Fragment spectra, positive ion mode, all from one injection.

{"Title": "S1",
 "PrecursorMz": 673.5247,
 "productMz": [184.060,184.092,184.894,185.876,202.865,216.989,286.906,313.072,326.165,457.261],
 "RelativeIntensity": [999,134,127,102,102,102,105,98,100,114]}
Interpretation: Best ion formula, uncertain: C37H74N2O6P+. A better scan would help confirm this. Retention time: 9.3 min.

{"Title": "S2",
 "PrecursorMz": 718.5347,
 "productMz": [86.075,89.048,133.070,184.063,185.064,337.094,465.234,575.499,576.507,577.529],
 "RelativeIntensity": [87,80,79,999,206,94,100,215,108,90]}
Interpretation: Best ion formula, uncertain: C39H77NO8P+. A better scan would help confirm this. Some main peaks are unassigned, so the spectrum may be mixed. Retention time: 9.2 min.

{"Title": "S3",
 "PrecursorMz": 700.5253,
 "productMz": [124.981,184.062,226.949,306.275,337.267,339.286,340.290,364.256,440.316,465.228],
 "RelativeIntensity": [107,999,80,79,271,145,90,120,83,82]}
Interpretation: Best ion formula, uncertain: C39H75NO7P+. A better scan would help confirm this. Retention time: 9.4 min.

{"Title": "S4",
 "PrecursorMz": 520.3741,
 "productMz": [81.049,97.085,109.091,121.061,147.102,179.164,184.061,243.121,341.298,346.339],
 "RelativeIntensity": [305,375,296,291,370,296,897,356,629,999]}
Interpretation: No annotation. Retention time: 7.8 min.

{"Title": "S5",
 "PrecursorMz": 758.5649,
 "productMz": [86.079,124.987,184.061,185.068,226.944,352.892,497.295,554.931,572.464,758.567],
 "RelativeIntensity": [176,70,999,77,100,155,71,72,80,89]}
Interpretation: A weak lead: PC 34:2, C42H80NO8P, [M+H]+. A better scan would help confirm this. Confidence 0.66. Retention time: 13.1 min.

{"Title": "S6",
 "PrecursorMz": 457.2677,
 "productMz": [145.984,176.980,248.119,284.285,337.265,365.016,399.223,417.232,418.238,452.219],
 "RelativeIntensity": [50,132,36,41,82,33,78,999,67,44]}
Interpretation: Best ion formula, uncertain: C22H43NaO6P+. Another ion of the same compound would help confirm this. Some main peaks are unassigned, so the spectrum may be mixed. Retention time: 6.9 min.

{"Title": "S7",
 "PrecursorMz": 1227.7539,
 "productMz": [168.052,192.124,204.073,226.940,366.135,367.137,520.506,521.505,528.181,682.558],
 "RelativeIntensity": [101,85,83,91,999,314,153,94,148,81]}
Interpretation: Ion C60H111N2O23+, likely [M+H]+ of C60H110N2O23; structure open. Class: Sphingolipids. Confidence 0.75. Retention time: 13.2 min.
Ranked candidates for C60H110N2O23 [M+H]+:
- Gb4Cer d18:1/16:0, CCCCCCCCCCCCCC=CC(O)C(COC1OC(CO)C(OC2OC(CO)C(OC3OC(CO)C(O)C(OC4OC(CO)C(O)C(O)C4NC(C)=O)C3O)C(O)C2O)C(O)C1O)NC(=O)CCCCCCCCCCCCCCC (0.14)
- GA1 d18:1/16:0, CCCCCCCCCCCCCC=CC(O)C(COC1OC(CO)C(OC2OC(CO)C(OC3OC(CO)C(O)C(OC4OC(CO)C(O)C(O)C4O)C3NC(C)=O)C(O)C2O)C(O)C1O)NC(=O)CCCCCCCCCCCCCCC (0.13)
- Gb4Cer d18:0/16:1, CCCCCCC=CCCCCCCCC(=O)NC(COC1OC(CO)C(OC2OC(CO)C(OC3OC(CO)C(O)C(OC4OC(CO)C(O)C(O)C4NC(C)=O)C3O)C(O)C2O)C(O)C1O)C(O)CCCCCCCCCCCCCCC (0.12)
- GA1 d20:1/14:0, CCCCCCCCCCCCCCCC=CC(O)C(COC1OC(CO)C(OC2OC(CO)C(OC3OC(CO)C(O)C(OC4OC(CO)C(O)C(O)C4O)C3NC(C)=O)C(O)C2O)C(O)C1O)NC(=O)CCCCCCCCCCCCC (0.05)
- none of these (0.56)
Peaks:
- 168.052: C7H8N2O3+•
- 192.124: C8H18NO4+
- 366.135: C21H20NO5+

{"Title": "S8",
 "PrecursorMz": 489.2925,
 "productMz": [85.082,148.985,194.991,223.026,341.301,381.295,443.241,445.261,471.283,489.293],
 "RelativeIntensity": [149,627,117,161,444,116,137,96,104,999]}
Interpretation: Losses from the precursor: H2O to 471.283. Retention time: 9.0 min.

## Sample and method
Species: Homo sapiens
Instrument: maXis
Run details: method: C18 reversed-phase, positive ESI, maXis qTOF; material: sputum
Dataset: Cross Sectional CF Sputum Samples
